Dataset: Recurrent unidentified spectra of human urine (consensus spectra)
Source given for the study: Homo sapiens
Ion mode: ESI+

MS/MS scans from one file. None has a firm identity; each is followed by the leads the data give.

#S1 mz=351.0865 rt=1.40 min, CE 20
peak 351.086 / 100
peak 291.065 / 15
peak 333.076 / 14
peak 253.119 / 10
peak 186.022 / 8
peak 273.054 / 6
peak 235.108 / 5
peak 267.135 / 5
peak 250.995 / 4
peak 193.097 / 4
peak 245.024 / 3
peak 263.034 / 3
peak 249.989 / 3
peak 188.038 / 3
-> C20H15O6+; most likely C20H14O6 as [M+H]+. No structure assigned.

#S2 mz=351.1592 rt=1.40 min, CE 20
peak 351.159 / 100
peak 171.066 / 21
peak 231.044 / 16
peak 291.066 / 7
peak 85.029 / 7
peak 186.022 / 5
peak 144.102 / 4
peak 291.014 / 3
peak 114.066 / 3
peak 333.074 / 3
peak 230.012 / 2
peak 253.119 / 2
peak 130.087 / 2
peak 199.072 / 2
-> Fragments with one fitting formula: 171.066 C8H11O4+, 144.102 C7H14NO2+, 130.087 C6H12NO2+, 114.066 C4H8N3O+, 85.029 C4H5O2+.

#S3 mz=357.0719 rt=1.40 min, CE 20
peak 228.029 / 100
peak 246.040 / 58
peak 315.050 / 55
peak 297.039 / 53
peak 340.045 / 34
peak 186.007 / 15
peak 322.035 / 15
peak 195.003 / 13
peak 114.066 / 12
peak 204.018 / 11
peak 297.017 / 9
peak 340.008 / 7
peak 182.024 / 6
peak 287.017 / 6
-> Mass differences fit NH3 to 340.045, H2O + NH3 to 322.035, C5H7NO3 to 228.029. Fragments with one fitting formula: 114.066 C4H8N3O+.

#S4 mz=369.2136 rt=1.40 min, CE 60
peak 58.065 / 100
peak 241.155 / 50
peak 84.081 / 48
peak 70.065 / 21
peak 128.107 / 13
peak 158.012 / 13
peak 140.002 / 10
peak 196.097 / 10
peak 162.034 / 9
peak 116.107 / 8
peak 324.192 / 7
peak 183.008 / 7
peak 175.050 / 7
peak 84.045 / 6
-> Best ion formula, uncertain: C17H29N4O5+. (p = 0.67).
Annotated peaks: 58.065: C3H8N+; 70.065: C4H8N+; 84.045: C4H6NO+; 84.081: C5H10N+; 116.107: C6H14NO+; 128.107: C7H14NO+; 175.050: C9H7N2O2+; 196.097: C10H14NO3+; 241.155: C12H21N2O3+; 324.192: C16H26N3O4+ loss of CH3NO

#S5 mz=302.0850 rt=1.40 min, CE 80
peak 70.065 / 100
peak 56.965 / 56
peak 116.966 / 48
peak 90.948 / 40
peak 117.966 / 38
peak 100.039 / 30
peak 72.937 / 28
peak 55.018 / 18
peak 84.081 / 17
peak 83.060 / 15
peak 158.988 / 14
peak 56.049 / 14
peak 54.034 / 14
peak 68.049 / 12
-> Ion formula C10H17NNaO8+; adduct and structure open. A better scan would help confirm this. Much of the strong signal is not assigned to this ion.

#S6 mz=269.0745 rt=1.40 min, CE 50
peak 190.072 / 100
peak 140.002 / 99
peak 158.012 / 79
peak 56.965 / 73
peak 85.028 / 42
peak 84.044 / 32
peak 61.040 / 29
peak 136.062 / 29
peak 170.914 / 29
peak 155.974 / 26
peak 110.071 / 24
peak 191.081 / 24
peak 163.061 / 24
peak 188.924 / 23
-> Fragments with one fitting formula: 163.061 C7H7N4O+, 136.062 C5H6N5+, 110.071 C5H8N3+, 85.028 C4H5O2+, 84.044 C4H6NO+. Commonly read as 136.062 (protonated adenine), 110.071 (histidine immonium), 84.044 (glutamate or glutamine fragment), though other structures fit.

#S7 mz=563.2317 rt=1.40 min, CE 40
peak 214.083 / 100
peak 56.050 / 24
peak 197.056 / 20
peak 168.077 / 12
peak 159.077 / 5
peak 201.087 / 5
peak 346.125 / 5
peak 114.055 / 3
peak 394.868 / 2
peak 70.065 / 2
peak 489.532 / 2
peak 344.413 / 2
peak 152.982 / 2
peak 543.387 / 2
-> Fragments with one fitting formula: 168.077 C7H10N3O2+, 159.077 C6H11N2O3+, 56.050 C3H6N+. Candidate ion formulas, none certain: C21H35N6O12+, score 0.19.

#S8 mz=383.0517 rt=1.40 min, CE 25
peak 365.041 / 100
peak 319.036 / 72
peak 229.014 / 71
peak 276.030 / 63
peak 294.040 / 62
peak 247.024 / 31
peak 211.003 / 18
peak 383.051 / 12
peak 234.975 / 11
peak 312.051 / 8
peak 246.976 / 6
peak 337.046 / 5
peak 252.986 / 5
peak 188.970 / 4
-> Reads as calcium adduct ion (CaC8H22NO11Cl+). (p = 0.58)

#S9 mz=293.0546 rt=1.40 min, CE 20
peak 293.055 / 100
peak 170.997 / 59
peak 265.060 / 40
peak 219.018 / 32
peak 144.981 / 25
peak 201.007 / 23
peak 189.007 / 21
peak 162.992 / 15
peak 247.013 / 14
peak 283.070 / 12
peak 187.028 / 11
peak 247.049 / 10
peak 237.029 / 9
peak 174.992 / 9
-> Likely metal adduct ion. (p = 0.63)

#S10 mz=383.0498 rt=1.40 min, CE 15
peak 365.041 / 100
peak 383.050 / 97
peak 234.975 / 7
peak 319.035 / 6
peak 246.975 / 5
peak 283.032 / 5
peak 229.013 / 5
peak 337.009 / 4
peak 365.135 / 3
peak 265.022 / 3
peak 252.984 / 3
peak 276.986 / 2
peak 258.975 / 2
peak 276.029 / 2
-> Reads as calcium adduct ion (CaC8H22NO11Cl+). (p = 0.58)

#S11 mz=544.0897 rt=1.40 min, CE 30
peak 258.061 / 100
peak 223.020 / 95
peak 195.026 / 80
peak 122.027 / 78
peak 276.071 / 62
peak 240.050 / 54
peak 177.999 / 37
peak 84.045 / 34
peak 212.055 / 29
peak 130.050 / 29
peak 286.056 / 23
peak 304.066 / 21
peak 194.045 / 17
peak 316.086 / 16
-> Fragments with one fitting formula: 130.050 C5H8NO3+, 84.045 C4H6NO+. Commonly read as 84.045 (glutamate or glutamine fragment), though other structures fit.

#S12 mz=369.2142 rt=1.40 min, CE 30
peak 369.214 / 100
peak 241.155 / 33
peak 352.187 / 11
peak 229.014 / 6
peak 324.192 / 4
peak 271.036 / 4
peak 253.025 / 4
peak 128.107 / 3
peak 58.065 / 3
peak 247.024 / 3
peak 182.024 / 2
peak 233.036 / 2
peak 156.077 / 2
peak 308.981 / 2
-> Mass differences fit NH3 to 352.187, CH3NO to 324.192. Candidate ion formulas, none certain: C17H29N4O5+, score 0.84. Top candidate: [M+H]+ of C17H28N4O5. Assuming C17H29N4O5+: peaks explained: 352.187 C17H26N3O5+, 324.192 C16H26N3O4+, 241.155 C12H21N2O3+, 156.077 C6H10N3O2+, 128.107 C7H14NO+, 58.065 C3H8N+.

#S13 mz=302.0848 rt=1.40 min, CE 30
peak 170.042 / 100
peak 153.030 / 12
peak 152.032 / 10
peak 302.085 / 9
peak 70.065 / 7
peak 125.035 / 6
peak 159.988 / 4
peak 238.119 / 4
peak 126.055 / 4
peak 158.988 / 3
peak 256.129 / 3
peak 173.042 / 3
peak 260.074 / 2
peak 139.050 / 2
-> C10H17NNaO8+; most likely C10H17NO8 as [M+Na]+. No structure assigned. (p = 0.81).
Candidates for C10H17NO8 [M+Na]+, with the chance of each: CC(=O)NC(COC1OCC(O)C(O)C1O)C(=O)O (in silico): 0.14; not listed: 0.86
Annotated peaks: 70.065: C4H8N+; 152.032: C5H7NNaO3+; 170.042: C5H9NNaO4+; 302.085: C10H17NNaO8+ (precursor)

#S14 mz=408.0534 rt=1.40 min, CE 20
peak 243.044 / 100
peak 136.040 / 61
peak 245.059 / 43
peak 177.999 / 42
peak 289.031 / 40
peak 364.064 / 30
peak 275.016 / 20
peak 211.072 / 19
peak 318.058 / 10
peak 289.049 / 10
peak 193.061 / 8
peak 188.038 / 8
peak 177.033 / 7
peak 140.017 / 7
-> Mass differences fit CO2 to 364.064. Candidate ion formulas, none certain: C13H18N3O8S2+, score 0.84. Top candidate: [M+H]+ of C13H17N3O8S2. Assuming C13H18N3O8S2+: fragments: 364.064 C12H18N3O6S2+, 318.058 C11H16N3O4S2+, 289.049 C10H13N2O6S+, 289.031 C10H13N2O4S2+, 275.016 C9H11N2O4S2+, 245.059 C9H13N2O4S+, 243.044 C9H11N2O4S+, 211.072 C9H11N2O4+, 193.061 C9H9N2O3+, 188.038 C7H10NO3S+, 140.017 C6H6NOS+, 136.040 C7H6NO2+.

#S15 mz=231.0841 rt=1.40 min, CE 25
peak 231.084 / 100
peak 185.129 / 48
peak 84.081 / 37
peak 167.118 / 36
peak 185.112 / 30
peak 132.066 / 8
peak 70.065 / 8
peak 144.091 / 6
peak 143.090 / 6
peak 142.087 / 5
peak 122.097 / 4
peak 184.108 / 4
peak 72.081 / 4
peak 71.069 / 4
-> Fragments with one fitting formula: 84.081 C5H10N+, 72.081 C4H10N+, 70.065 C4H8N+. Commonly read as 84.081 (lysine or pipecolate immonium), 70.065 (proline immonium), though other structures fit.

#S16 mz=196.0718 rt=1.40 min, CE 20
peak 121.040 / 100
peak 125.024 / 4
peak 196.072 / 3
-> C8H10N3O3+; most likely C8H9N3O3 as [M+H]+. No structure assigned. (p = 0.88).
Annotated peaks: 121.040: C6H5N2O+ loss of C2H5NO2; 196.072: C8H10N3O3+ (precursor)

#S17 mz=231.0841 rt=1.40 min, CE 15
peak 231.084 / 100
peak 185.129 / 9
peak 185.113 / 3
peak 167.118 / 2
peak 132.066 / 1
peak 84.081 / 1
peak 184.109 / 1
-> Fragments with one fitting formula: 84.081 C5H10N+.

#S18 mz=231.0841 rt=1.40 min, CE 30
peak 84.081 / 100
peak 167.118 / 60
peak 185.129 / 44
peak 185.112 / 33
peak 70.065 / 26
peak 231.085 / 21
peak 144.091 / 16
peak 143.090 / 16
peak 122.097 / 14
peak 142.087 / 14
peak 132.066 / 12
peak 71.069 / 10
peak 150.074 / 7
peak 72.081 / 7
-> Fragments with one fitting formula: 84.081 C5H10N+, 72.081 C4H10N+, 70.065 C4H8N+. Commonly read as 84.081 (lysine or pipecolate immonium), 70.065 (proline immonium), though other structures fit.

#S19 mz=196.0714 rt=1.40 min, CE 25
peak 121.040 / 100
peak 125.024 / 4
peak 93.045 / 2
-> C8H10N3O3+; most likely C8H9N3O3 as [M+H]+. No structure assigned. (p = 0.88).
Annotated peaks: 121.040: C6H5N2O+ loss of C2H5NO2; 125.024: C6H5O3+ loss of C2H5N3

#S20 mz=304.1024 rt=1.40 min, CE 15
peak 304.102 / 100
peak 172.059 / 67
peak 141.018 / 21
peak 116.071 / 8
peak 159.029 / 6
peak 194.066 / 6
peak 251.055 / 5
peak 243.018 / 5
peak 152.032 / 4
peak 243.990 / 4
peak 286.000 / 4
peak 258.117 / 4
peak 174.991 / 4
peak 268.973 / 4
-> Mass differences fit C5H8O4 to 172.059. Fragments with one fitting formula: 159.029 C6H7O5+, 141.018 C6H5O4+, 116.071 C5H10NO2+.

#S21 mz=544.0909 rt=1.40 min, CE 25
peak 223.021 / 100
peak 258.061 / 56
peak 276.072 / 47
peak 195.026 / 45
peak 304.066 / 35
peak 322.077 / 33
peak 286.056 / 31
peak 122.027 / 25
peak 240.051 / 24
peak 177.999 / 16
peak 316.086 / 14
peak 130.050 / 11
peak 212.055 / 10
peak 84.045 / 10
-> Fragments with one fitting formula: 130.050 C5H8NO3+, 84.045 C4H6NO+.

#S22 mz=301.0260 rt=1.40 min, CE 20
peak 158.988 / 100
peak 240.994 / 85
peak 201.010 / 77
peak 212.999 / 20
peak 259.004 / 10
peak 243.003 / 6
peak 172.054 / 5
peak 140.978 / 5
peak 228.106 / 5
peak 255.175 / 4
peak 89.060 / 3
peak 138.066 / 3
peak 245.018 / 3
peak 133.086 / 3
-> Candidate ion formulas, none certain: C7H14N2O7PS+, score 0.09.

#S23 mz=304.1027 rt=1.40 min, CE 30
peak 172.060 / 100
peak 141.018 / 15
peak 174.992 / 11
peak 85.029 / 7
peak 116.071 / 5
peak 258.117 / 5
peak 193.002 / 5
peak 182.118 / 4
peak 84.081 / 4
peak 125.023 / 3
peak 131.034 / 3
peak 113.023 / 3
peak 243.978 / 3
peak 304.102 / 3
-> Mass differences fit C5H8O4 to 172.060. Fragments with one fitting formula: 141.018 C6H5O4+, 85.029 C4H5O2+.

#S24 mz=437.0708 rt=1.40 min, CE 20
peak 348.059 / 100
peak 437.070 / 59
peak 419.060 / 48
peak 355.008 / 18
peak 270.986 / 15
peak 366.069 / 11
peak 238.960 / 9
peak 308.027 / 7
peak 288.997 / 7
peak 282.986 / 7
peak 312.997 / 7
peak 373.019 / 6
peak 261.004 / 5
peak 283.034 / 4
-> Mass differences fit H2O to 419.060. Candidate ion formulas, none certain: C13H18N4O11P+, score 0.70. Top candidate: [M+H]+ of C13H17N4O11P. Assuming C13H18N4O11P+: fragment formulas: 419.060 C13H16N4O10P+, 373.019 C11H10N4O9P+, 366.069 C11H17N3O9P+, 355.008 C11H8N4O8P+, 348.059 C11H15N3O8P+, 312.997 C8H10O11P+, 308.027 C8H11N3O8P+, 282.986 C7H8O10P+.

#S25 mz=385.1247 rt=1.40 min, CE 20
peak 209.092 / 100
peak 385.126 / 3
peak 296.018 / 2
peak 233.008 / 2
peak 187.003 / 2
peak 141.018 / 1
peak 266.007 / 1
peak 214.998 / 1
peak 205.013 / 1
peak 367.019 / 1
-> Best ion formula, uncertain: C16H21N2O9+. (p = 0.71).
Annotated peaks: 209.092: C10H13N2O3+; 385.126: C16H21N2O9+ (precursor)

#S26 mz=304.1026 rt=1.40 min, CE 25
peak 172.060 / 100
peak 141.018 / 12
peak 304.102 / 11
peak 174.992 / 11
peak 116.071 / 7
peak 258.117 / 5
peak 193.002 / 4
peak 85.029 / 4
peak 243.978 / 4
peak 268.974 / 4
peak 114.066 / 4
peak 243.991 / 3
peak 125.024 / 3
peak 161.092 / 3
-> Mass differences fit C5H8O4 to 172.060. Fragments with one fitting formula: 141.018 C6H5O4+, 116.071 C5H10NO2+.

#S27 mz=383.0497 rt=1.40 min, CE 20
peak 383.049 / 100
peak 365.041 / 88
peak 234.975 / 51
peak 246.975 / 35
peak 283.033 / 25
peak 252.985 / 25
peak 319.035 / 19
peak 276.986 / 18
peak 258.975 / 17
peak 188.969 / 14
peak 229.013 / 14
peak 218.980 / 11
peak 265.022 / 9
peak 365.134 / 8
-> Reads as calcium adduct ion (CaC8H22NO11Cl+). (p = 0.58)

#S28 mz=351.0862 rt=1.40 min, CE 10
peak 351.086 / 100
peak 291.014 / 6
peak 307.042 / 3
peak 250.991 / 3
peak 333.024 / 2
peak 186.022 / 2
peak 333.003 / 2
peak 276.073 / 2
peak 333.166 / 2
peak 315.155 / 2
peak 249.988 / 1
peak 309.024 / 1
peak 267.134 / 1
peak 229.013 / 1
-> Best ion formula, uncertain: C20H15O6+. A better scan would help confirm this.

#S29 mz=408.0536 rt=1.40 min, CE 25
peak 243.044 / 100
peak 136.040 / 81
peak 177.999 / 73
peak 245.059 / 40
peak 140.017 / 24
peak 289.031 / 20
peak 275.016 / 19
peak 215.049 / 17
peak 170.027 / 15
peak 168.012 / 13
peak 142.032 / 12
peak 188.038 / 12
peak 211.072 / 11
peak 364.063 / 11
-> Mass differences fit CO2 to 364.063. Candidate ion formulas, none certain: C13H18N3O8S2+, score 0.82. Top candidate: [M+H]+ of C13H17N3O8S2. Assuming C13H18N3O8S2+: assigned ions: 364.063 C12H18N3O6S2+, 289.031 C10H13N2O4S2+, 275.016 C9H11N2O4S2+, 245.059 C9H13N2O4S+, 243.044 C9H11N2O4S+, 215.049 C8H11N2O3S+, 211.072 C9H11N2O4+, 188.038 C7H10NO3S+, 170.027 C7H8NO2S+, 168.012 C7H6NO2S+, 142.032 C6H8NOS+, 140.017 C6H6NOS+, 136.040 C7H6NO2+.
